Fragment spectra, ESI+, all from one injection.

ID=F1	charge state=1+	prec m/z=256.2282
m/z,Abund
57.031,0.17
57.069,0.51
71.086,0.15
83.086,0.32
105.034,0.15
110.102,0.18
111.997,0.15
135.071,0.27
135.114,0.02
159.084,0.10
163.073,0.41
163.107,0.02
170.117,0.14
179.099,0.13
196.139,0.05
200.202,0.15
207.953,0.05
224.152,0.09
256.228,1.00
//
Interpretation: Unassigned. Eluted at 16.9 min.

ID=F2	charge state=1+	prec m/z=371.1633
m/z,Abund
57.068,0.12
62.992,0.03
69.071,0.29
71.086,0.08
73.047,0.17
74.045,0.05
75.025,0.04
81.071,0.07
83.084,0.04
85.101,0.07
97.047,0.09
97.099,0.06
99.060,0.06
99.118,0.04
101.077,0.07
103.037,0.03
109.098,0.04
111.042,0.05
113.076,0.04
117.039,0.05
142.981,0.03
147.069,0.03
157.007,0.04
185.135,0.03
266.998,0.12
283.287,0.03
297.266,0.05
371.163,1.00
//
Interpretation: Unassigned. Eluted at 16.9 min.

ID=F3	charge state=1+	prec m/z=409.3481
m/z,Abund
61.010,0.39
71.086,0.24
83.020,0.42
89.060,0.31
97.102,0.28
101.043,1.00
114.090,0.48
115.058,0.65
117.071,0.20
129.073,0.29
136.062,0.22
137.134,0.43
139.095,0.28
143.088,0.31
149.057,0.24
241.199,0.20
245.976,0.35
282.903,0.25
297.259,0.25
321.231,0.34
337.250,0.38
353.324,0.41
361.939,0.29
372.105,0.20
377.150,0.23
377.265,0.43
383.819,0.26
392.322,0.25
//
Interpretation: Mass differences fit NH3 to 392.322. Eluted at 16.9 min.

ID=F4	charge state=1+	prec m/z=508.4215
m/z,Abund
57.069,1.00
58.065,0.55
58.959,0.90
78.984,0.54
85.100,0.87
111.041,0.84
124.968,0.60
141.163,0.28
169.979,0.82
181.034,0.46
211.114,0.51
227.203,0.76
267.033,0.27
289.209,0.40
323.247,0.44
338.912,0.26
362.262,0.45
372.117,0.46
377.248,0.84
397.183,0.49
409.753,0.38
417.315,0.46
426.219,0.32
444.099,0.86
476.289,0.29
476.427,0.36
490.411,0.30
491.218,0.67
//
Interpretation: Mass differences fit H2O to 490.411. Eluted at 16.9 min.

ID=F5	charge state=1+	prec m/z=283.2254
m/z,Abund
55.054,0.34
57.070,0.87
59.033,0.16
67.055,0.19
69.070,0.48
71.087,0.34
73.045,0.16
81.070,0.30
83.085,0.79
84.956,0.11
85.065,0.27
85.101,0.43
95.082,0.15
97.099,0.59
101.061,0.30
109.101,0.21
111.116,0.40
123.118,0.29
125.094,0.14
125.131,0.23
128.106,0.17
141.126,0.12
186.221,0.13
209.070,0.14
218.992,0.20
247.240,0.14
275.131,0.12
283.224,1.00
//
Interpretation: Tentative composition C17H31O3+. A better scan would help confirm this. Eluted at 16.9 min.
Fragment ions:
  283.224 = precursor
  141.126 = C9H17O+
  125.131 = C9H17+
  123.118 = C9H15+
  111.116 = C8H15+
  109.101 = C8H13+
  85.101 = C6H13+
  85.065 = C5H9O+
  83.085 = C6H11+
  81.070 = C6H9+
  71.087 = C5H11+
  69.070 = C5H9+
  67.055 = C5H7+
  57.070 = C4H9+
  55.054 = C4H7+

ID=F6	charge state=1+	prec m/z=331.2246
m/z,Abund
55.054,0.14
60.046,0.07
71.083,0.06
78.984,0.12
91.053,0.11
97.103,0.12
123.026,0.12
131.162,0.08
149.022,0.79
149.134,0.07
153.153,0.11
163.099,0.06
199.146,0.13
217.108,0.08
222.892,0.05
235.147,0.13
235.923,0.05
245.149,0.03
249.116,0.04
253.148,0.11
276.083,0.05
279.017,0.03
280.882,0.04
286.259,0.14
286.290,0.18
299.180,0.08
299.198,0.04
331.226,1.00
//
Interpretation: Tentative formulas, best first: C21H31O3+, score 0.09. Eluted at 17.0 min.

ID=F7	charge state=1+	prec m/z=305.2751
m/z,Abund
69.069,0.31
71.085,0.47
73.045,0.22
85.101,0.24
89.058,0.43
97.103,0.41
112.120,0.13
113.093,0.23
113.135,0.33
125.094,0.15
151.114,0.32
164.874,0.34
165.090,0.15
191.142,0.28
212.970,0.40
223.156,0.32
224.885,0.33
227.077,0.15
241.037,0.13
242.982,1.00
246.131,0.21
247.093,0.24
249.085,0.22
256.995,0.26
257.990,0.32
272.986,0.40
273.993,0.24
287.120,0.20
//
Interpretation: Unassigned. Eluted at 17.0 min.

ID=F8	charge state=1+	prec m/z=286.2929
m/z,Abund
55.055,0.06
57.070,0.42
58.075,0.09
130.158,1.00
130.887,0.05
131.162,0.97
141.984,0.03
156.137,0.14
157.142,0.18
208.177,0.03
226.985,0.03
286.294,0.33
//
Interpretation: Tentative composition C17H37N2O+. What was isolated is the M+1 isotope of that ion. Eluted at 17.0 min.

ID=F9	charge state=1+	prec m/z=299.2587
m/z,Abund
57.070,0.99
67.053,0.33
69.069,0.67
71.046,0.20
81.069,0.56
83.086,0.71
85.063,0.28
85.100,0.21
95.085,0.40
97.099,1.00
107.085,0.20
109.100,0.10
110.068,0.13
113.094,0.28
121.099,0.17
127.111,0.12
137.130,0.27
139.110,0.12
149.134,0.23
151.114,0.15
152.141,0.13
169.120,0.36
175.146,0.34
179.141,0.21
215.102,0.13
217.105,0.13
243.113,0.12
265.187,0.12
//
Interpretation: Ion C18H35O3+, likely [M+H]+ of C18H34O3; structure open. A better scan would help confirm this. Eluted at 17.0 min.
Fragment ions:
  139.110 = C9H15O+
  127.111 = C8H15O+
  109.100 = C8H13+
  107.085 = C8H11+
  95.085 = C7H11+
  85.100 = C6H13+
  83.086 = C6H11+
  81.069 = C6H9+
  69.069 = C5H9+
  67.053 = C5H7+
  57.070 = C4H9+
Structure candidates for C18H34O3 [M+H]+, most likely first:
  10-Oxooctadecanoic acid, CCCCCCCCC(=O)CCCCCCCCC(=O)O: 12%
  12-Oxooctadecanoic acid, CCCCCCC(=O)CCCCCCCCCCC(=O)O: 4%
  4-Oxooctadecanoic acid, CCCCCCCCCCCCCCC(=O)CCC(=O)O: 4%
  something else: 80%

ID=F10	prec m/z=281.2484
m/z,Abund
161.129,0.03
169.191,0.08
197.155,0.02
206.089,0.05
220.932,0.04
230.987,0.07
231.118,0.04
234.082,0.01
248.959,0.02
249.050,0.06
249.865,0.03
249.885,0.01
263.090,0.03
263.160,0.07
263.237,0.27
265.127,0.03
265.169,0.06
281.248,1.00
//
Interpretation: Ion C18H33O2+, likely [M+H]+ of C18H32O2; structure open. Eluted at 17.0 min.

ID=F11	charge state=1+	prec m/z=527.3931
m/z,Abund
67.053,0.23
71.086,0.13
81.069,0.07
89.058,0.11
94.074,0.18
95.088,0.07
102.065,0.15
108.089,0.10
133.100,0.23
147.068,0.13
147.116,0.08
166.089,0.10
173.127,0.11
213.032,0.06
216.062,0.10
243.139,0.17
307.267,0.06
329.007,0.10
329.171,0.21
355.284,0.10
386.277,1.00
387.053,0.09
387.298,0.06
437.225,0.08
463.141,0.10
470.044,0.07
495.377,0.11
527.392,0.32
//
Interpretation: No annotation. Eluted at 17.0 min.

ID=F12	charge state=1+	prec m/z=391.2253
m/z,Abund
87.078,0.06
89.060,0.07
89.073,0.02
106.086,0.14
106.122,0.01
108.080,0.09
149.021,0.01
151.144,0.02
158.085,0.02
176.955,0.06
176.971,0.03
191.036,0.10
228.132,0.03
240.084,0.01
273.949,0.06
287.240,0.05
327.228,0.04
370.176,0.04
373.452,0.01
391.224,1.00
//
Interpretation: Tentative composition C24H32NaO3+. Another ion of the same compound would help confirm this. Eluted at 17.0 min.

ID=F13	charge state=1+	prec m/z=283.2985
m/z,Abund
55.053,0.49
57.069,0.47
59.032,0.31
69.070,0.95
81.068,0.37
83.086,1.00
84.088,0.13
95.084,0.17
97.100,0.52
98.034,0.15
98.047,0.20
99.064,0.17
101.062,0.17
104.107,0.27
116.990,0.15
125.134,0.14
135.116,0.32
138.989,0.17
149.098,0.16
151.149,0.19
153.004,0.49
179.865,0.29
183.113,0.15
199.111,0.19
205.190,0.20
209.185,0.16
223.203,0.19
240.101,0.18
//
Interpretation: No annotation. Eluted at 17.0 min.

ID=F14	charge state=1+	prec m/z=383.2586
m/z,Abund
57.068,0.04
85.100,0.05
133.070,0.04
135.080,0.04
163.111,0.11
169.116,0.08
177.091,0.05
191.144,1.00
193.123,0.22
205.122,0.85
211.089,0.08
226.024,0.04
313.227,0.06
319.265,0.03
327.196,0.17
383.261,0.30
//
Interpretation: Ion C25H35O3+, likely [M+H]+ of C25H34O3; structure open. Likely class: Benzene and substituted derivatives. Eluted at 17.0 min.
Fragment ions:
  383.261 = precursor
  327.196 = C21H27O3+
  205.122 = C13H17O2+
  193.123 = C12H17O2+
  191.144 = C13H19O+
  177.091 = C11H13O2+
  163.111 = C11H15O+
  85.100 = C6H13+

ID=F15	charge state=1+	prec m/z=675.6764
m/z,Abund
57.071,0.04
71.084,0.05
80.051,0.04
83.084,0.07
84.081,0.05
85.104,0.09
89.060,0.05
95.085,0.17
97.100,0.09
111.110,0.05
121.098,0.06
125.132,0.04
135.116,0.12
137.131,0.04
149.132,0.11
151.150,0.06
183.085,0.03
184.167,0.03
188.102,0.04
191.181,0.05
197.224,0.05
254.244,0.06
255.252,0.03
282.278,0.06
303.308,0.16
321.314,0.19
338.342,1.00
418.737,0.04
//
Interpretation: Likely the lipid FA 22:1 amide (C22H43NO, [2M+H]+). Another ion of the same compound would help confirm this. Eluted at 17.1 min.
Fragment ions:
  338.342 = C22H44NO+
  321.314 = C22H41O+
  282.278 = C18H36NO+
  197.224 = C14H29+
  149.132 = C11H17+
  135.116 = C10H15+
  121.098 = C4H13N2O2+
  97.100 = C7H13+
  95.085 = C7H11+
  84.081 = C5H10N+
  83.084 = C6H11+
  71.084 = C5H11+
  57.071 = C4H9+

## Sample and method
MS platform: 6545 Q-TOF LC/MS
Preparation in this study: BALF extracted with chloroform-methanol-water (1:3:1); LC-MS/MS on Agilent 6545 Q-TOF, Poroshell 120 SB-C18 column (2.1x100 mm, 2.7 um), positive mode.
Run type: pooled QC
Dataset: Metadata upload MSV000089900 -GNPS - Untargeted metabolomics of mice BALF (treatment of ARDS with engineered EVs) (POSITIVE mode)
Tags: BALF, Mouse, ARDS, Extracellular vesicles
